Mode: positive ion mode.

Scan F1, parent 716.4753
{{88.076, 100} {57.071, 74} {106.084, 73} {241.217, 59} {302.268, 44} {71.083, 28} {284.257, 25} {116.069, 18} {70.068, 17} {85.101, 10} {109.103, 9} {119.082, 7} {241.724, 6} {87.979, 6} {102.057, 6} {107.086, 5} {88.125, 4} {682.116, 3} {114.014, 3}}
Low-mass fragments fit 88.076 C4H10NO+, 85.101 C6H13+. No confident formula. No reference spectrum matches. Observed at 1554 s.

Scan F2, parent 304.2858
{{256.261, 100}[C16H34NO+] {304.284, 100}[precursor] {57.069, 56}[C4H9+] {56.050, 47} {71.083, 43} {85.100, 28}[C6H13+] {88.077, 25} {286.272, 21}[C17H36NO2+] {198.221, 18}[C13H28N+] {122.079, 17} {83.081, 17} {60.040, 16} {86.060, 13}[C4H8NO+] {104.065, 10} {258.185, 10} {242.248, 6}[C15H32NO+] {58.033, 6} {69.065, 6} {55.054, 5}[C4H7+] {58.003, 4}}
Ion formula probably C17H38NO3+. A better scan would help confirm this. Observed at 1578 s.
Structure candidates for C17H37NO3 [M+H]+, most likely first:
- N,N-bis(2-hydroxyethyl)tridecan-1-amine oxide, CCCCCCCCCCCCC[N+]([O-])(CCO)CCO (0.46)
- not listed (0.54)

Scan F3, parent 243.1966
{{95.086, 100}[C7H11+] {55.052, 47} {109.100, 35}[C8H13+] {67.054, 26}[C5H7+] {81.069, 21} {119.086, 20}[C9H11+] {151.103, 19} {69.071, 16} {63.028, 12} {79.051, 11} {165.162, 10}[C12H21+] {183.172, 6} {123.123, 5}}
Likely formula C14H26O3 ([M+H]+, ion C14H27O3+). A better scan would help confirm this. Observed at 1566 s.

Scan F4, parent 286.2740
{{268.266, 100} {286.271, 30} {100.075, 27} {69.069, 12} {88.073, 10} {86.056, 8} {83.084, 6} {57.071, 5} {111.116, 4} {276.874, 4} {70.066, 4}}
Ion formula probably C17H36NO2+. A better scan would help confirm this. Observed at 1557 s.

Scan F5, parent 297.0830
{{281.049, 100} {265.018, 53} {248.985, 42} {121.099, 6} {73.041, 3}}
Likely siloxane background ion. Observed at 1562 s.

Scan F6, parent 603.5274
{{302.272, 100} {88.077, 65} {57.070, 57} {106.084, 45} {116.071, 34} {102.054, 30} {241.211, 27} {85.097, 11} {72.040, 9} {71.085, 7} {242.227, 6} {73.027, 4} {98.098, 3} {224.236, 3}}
Low-mass fragments fit 116.071 C5H10NO2+, 102.054 C4H8NO2+, 71.085 C5H11+, 57.070 C4H9+. No confident formula. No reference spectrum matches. Observed at 1556 s.

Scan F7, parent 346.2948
{{87.043, 100}[C4H7O2+] {57.070, 27}[C4H9+] {104.069, 27} {71.085, 20}[C5H11+] {346.296, 17}[precursor] {56.051, 16} {81.071, 15} {328.166, 11} {284.254, 9} {265.069, 8} {88.017, 5} {260.252, 4}}
Ion formula probably C19H40NO4+. A better scan would help confirm this. Observed at 1573 s.

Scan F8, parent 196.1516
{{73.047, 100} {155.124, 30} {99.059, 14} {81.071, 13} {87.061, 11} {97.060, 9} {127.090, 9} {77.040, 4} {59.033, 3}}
Likely siloxane background ion. Observed at 1558 s.

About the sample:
Organism: Vibrio cholerae
Instrument: 6530A Q-TOF LC/MS
Sample metadata: medium: Lysogeny Broth; strain: O1 El Tor A1552 smooth variant
Data set: Vibrio cholerae in planktonic and biofilm growth modes exposed to Ag nanoparticles
Accession: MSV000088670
